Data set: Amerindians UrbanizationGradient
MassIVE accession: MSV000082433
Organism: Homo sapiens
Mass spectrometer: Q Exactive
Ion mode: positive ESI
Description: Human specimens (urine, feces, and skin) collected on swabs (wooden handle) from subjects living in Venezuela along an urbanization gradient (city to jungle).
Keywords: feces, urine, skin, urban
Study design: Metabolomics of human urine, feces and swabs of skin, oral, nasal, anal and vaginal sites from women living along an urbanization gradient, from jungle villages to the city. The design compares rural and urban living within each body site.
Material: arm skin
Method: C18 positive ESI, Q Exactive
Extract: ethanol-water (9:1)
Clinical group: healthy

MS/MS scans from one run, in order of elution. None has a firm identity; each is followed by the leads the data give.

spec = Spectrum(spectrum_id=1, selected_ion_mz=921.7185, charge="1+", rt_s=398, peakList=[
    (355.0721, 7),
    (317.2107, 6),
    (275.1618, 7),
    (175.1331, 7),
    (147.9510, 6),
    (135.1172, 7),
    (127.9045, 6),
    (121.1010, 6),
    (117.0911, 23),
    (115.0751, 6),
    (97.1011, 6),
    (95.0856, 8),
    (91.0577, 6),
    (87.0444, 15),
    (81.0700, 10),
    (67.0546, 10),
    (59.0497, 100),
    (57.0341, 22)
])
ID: Low-mass fragments fit 135.1172 C10H15+, 117.0911 C6H13O2+, 97.1011 C7H13+, 95.0856 C7H11+, 87.0444 C4H7O2+, 81.0700 C6H9+, 67.0546 C5H7+, 59.0497 C3H7O+, 57.0341 C3H5O+. No formula scored well. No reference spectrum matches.

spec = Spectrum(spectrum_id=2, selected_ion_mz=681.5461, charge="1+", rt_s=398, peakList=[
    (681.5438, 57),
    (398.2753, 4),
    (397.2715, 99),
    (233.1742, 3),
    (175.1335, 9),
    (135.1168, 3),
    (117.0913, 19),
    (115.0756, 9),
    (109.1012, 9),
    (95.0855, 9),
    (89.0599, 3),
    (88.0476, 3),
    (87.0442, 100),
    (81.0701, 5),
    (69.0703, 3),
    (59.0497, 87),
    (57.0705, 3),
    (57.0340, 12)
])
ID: Low-mass fragments fit 117.0913 C6H13O2+, 115.0756 C6H11O2+, 109.1012 C8H13+, 95.0855 C7H11+, 87.0442 C4H7O2+, 59.0497 C3H7O+, 57.0340 C3H5O+. No formula scored well. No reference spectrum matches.

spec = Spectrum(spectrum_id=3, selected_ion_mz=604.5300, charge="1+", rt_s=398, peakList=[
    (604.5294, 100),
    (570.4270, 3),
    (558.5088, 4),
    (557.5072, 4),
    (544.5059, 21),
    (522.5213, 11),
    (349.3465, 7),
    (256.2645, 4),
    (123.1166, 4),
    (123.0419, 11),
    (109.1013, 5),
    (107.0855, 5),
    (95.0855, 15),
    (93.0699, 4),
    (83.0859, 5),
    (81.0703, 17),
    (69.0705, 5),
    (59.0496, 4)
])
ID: The ion is C38H70NO4+. This scan alone may not settle the call. Confidence 0.95.
Annotated peaks: m/z 604.5294 precursor; m/z 349.3465 C24H45O+; m/z 256.2645 C16H34NO+; m/z 123.1166 C9H15+; m/z 109.1013 C8H13+; m/z 107.0855 C8H11+; m/z 95.0855 C7H11+; m/z 93.0699 C7H9+; m/z 83.0859 C6H11+; m/z 81.0703 C6H9+; m/z 69.0705 C5H9+; m/z 59.0496 C3H7O+

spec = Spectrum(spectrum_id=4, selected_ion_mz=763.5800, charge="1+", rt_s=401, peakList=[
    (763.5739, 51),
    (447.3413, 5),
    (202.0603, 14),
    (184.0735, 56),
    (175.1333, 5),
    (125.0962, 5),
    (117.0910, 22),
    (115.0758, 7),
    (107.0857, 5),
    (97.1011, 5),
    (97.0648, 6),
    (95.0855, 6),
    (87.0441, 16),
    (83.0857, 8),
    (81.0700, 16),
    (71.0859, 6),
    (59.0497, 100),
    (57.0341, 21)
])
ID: Low-mass fragments fit 115.0758 C6H11O2+, 97.1011 C7H13+, 95.0855 C7H11+, 87.0441 C4H7O2+, 83.0857 C6H11+, 81.0700 C6H9+, 71.0859 C5H11+, 59.0497 C3H7O+, 57.0341 C3H5O+. No formula scored well. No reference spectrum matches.

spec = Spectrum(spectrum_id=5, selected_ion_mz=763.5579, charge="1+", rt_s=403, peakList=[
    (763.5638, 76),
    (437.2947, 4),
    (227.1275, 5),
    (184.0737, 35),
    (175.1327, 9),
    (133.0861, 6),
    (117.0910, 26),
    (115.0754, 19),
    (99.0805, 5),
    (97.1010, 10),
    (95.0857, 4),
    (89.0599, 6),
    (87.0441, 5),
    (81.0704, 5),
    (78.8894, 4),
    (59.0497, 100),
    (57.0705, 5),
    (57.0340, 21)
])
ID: Low-mass fragments fit 97.1010 C7H13+, 89.0599 C4H9O2+, 81.0704 C6H9+, 59.0497 C3H7O+, 57.0705 C4H9+, 57.0340 C3H5O+. No formula scored well. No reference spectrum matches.

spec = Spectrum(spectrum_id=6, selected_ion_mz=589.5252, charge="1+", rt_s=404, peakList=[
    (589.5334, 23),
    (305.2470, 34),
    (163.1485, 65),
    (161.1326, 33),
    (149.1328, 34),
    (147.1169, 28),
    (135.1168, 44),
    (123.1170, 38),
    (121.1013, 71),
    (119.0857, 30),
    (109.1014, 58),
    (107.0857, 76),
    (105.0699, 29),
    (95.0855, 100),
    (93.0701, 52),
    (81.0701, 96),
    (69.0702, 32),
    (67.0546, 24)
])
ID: Low-mass fragments fit 163.1485 C12H19+, 161.1326 C12H17+, 149.1328 C11H17+, 147.1169 C11H15+, 135.1168 C10H15+, 123.1170 C9H15+, 119.0857 C9H11+, 109.1014 C8H13+, 107.0857 C8H11+, 105.0699 C8H9+, 95.0855 C7H11+, 93.0701 C7H9+, 81.0701 C6H9+, 69.0702 C5H9+, 67.0546 C5H7+. No formula scored well. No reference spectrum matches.

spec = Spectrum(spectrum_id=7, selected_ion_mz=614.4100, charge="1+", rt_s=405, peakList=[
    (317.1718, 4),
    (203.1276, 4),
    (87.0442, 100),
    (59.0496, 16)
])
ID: Best ion formula, uncertain: C29H60NO12+. Confidence 0.52.
Annotated peaks: m/z 87.0442 C4H7O2+; m/z 59.0496 C3H7O+

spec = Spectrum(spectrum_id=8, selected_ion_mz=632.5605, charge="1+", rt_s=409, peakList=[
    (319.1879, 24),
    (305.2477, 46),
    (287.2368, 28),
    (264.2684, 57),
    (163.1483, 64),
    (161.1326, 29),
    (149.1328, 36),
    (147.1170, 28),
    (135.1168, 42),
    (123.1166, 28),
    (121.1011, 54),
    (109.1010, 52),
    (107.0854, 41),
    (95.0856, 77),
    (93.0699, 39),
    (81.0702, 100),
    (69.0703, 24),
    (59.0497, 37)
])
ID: Best ion formula, uncertain: C40H74NO4+. Confidence 0.60.
Annotated peaks: m/z 305.2477 C20H33O2+; m/z 287.2368 C20H31O+; m/z 264.2684 C18H34N+; m/z 163.1483 C12H19+; m/z 161.1326 C12H17+; m/z 149.1328 C11H17+; m/z 147.1170 C11H15+; m/z 135.1168 C10H15+; m/z 123.1166 C9H15+; m/z 109.1010 C8H13+; m/z 107.0854 C8H11+; m/z 95.0856 C7H11+; m/z 93.0699 C7H9+; m/z 81.0702 C6H9+; m/z 69.0703 C5H9+; m/z 59.0497 C3H7O+

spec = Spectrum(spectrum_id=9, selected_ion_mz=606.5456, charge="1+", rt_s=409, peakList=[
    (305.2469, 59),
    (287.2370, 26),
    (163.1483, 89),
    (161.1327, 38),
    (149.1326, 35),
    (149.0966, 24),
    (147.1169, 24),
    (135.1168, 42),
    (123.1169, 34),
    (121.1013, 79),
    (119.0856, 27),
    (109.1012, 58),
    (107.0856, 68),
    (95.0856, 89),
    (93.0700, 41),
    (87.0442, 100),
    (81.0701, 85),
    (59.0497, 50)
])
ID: Ranked ion formulas (unconfirmed): C38H72NO4+ (score 0.89, explains 100%). Top candidate: [M+NH4]+ of C38H68O4. Assuming C38H72NO4+: peaks explained: 305.2469 C20H33O2+, 287.2370 C20H31O+, 163.1483 C12H19+, 161.1327 C12H17+, 149.1326 C11H17+, 149.0966 C10H13O+, 147.1169 C11H15+, 135.1168 C10H15+, 123.1169 C9H15+, 119.0856 C9H11+, 109.1012 C8H13+, 107.0856 C8H11+, 95.0856 C7H11+, 93.0700 C7H9+, 87.0442 C4H7O2+, 81.0701 C6H9+, 59.0497 C3H7O+. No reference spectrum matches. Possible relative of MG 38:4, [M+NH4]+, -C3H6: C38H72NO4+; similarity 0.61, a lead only.

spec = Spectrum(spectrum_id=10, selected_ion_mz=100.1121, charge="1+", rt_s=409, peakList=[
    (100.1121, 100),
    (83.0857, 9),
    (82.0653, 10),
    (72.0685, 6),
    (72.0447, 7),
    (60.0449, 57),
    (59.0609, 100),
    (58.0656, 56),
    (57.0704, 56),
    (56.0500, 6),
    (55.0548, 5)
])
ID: Likely formula C6H13N ([M+H]+, ion C6H14N+).

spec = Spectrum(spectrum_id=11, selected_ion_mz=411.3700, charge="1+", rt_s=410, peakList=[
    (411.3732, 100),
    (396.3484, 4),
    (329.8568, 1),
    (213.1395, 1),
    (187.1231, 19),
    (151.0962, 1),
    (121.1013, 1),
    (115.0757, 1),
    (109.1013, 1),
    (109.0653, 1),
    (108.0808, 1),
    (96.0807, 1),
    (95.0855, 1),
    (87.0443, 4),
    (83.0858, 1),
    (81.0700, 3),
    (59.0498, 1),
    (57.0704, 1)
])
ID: Low-mass fragments fit 96.0807 C6H10N+, 95.0855 C7H11+, 87.0443 C4H7O2+, 81.0700 C6H9+. Ranked ion formulas (unconfirmed): C23H47N4O2+ (score 0.48, explains 90%). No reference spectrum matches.

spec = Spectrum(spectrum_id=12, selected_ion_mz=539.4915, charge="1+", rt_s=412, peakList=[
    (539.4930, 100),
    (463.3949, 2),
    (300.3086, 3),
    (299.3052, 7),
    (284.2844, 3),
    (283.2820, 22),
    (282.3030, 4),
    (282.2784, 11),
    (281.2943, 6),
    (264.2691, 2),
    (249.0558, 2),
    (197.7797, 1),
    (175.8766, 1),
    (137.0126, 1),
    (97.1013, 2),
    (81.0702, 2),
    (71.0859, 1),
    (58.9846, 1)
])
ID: Low-mass fragments fit 97.1013 C7H13+, 81.0702 C6H9+, 71.0859 C5H11+. No formula scored well. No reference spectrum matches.

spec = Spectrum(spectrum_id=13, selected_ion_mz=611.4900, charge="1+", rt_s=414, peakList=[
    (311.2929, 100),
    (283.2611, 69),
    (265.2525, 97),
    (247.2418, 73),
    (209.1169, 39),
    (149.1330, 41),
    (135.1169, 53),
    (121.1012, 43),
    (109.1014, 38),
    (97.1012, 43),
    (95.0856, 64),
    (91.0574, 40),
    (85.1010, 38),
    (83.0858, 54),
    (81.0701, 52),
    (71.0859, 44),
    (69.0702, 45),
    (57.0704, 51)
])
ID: Low-mass fragments fit 149.1330 C11H17+, 135.1169 C10H15+, 109.1014 C8H13+, 97.1012 C7H13+, 95.0856 C7H11+, 85.1010 C6H13+, 83.0858 C6H11+, 81.0701 C6H9+, 71.0859 C5H11+, 69.0702 C5H9+, 57.0704 C4H9+. No formula scored well. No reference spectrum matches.

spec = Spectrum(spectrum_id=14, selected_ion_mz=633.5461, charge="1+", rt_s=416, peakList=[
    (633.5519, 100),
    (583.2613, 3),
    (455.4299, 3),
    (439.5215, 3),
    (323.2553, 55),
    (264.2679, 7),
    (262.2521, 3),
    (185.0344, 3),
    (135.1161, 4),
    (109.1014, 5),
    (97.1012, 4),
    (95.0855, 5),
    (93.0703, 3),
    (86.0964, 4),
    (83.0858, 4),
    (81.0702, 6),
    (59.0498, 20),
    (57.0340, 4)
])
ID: Low-mass fragments fit 135.1161 C10H15+, 109.1014 C8H13+, 97.1012 C7H13+, 95.0855 C7H11+, 93.0703 C7H9+, 86.0964 C5H12N+, 83.0858 C6H11+, 81.0702 C6H9+, 59.0498 C3H7O+, 57.0340 C3H5O+. No formula scored well. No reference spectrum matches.

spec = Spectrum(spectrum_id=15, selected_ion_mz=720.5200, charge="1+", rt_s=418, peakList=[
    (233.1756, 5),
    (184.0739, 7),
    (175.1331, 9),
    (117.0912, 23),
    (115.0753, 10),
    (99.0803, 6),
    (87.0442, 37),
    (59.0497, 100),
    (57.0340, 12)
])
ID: Best ion formula, uncertain: C45H70NO6+. Confidence 0.51.
Annotated peaks: m/z 233.1756 C12H25O4+; m/z 175.1331 C9H19O3+; m/z 117.0912 C6H13O2+; m/z 115.0753 C6H11O2+; m/z 99.0803 C6H11O+; m/z 87.0442 C4H7O2+; m/z 59.0497 C3H7O+; m/z 57.0340 C3H5O+

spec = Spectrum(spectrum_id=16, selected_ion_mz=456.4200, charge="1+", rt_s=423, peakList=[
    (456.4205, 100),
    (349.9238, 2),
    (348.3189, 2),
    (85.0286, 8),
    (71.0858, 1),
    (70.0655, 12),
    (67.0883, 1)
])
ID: Low-mass fragments fit 85.0286 C4H5O2+, 71.0858 C5H11+, 70.0655 C4H8N+. Commonly read as 70.0655 (proline immonium), though other structures fit. No formula scored well. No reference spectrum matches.

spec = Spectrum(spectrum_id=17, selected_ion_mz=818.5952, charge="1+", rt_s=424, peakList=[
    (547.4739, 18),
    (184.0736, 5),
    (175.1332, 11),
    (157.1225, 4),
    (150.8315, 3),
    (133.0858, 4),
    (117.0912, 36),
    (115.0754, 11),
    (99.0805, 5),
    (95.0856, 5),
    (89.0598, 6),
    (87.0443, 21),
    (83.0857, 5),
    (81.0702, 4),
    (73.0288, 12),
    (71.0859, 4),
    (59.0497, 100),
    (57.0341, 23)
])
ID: Low-mass fragments fit 117.0912 C6H13O2+, 99.0805 C6H11O+, 89.0598 C4H9O2+, 87.0443 C4H7O2+, 73.0288 C3H5O2+, 59.0497 C3H7O+, 57.0341 C3H5O+. No formula scored well. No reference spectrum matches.

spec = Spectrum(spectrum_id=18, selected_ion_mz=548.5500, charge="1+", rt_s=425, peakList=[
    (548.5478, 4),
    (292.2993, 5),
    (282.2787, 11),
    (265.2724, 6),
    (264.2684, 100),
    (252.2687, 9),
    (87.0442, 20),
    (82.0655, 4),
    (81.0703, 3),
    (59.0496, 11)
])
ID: Low-mass fragments fit 87.0442 C4H7O2+, 59.0496 C3H7O+. No formula scored well. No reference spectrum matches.

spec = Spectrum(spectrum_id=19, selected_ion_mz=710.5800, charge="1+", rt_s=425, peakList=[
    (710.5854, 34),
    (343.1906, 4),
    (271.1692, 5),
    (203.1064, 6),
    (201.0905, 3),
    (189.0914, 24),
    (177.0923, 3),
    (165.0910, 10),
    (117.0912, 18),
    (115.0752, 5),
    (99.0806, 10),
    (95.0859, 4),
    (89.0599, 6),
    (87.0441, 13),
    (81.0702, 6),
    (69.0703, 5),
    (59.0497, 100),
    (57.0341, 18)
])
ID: Low-mass fragments fit 117.0912 C6H13O2+, 99.0806 C6H11O+, 89.0599 C4H9O2+, 87.0441 C4H7O2+, 81.0702 C6H9+, 59.0497 C3H7O+, 57.0341 C3H5O+. No formula scored well. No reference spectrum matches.

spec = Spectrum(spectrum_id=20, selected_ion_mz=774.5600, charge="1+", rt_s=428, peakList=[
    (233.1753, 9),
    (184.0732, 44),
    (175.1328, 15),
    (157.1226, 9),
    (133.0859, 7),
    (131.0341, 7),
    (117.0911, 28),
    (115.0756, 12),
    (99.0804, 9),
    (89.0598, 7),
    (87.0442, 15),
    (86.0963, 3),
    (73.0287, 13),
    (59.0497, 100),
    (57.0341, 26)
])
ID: Low-mass fragments fit 157.1226 C9H17O2+, 115.0756 C6H11O2+, 89.0598 C4H9O2+, 87.0442 C4H7O2+, 73.0287 C3H5O2+, 59.0497 C3H7O+, 57.0341 C3H5O+. No formula scored well. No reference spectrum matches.

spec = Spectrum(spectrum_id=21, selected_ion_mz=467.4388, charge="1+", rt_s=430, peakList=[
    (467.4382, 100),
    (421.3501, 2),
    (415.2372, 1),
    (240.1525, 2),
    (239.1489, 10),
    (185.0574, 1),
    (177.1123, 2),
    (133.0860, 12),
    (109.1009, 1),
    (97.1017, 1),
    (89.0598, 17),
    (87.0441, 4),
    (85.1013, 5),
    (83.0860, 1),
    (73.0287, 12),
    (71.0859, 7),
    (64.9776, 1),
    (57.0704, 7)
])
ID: Low-mass fragments fit 109.1009 C8H13+, 97.1017 C7H13+, 89.0598 C4H9O2+, 87.0441 C4H7O2+, 85.1013 C6H13+, 83.0860 C6H11+, 73.0287 C3H5O2+, 71.0859 C5H11+, 57.0704 C4H9+. Commonly read as 89.0598 (polyethylene glycol unit), though other structures fit. No formula scored well. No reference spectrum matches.

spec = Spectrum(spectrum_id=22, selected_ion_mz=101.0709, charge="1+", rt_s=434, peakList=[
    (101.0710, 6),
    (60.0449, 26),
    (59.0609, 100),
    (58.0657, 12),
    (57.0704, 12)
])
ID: Likely formula C4H8N2O ([M+H]+, ion C4H9N2O+). Likely class: Carboxylic acids and derivatives. Confidence 0.81.
Annotated peaks: m/z 101.0710 precursor; m/z 60.0449 C2H6NO+ (loss of C2H3N); m/z 59.0609 C2H7N2+ (loss of C2H2O); m/z 58.0657 C3H8N+ (loss of HNCO)
Chance of each structure for C4H8N2O [M+H]+: N-(1-aminoethylidene)acetamide, CC(=O)N=C(C)N, p=0.20; N-(methyliminomethyl)acetamide, CN=CNC(C)=O, p=0.05; none of these, p=0.75

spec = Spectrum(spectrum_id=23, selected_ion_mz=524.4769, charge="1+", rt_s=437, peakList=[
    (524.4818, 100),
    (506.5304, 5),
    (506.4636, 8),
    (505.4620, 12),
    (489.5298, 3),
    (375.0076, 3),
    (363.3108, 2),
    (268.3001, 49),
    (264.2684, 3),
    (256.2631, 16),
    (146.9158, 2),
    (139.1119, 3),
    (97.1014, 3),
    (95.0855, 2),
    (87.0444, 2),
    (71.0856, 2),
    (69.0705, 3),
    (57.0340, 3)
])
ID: Low-mass fragments fit 139.1119 C9H15O+, 97.1014 C7H13+, 87.0444 C4H7O2+, 71.0856 C5H11+, 69.0705 C5H9+, 57.0340 C3H5O+. Ranked ion formulas (unconfirmed): C31H62N3O3+ (score 0.15, explains 69%). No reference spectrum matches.

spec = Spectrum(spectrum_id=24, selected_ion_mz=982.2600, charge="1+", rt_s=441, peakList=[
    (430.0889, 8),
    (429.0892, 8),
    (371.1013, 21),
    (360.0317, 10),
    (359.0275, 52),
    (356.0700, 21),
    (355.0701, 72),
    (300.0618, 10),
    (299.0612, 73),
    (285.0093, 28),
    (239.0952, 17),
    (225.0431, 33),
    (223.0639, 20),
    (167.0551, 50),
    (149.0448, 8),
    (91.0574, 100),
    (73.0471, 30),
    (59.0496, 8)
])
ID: Likely siloxane background ion. Confidence 0.95.

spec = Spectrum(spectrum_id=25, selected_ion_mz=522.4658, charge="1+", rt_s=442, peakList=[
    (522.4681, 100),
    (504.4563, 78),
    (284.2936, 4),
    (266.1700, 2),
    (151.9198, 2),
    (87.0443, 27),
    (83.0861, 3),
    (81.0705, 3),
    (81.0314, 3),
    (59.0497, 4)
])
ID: Losses from the precursor: H2O to 504.4563. Low-mass fragments fit 87.0443 C4H7O2+. No formula scored well. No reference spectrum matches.
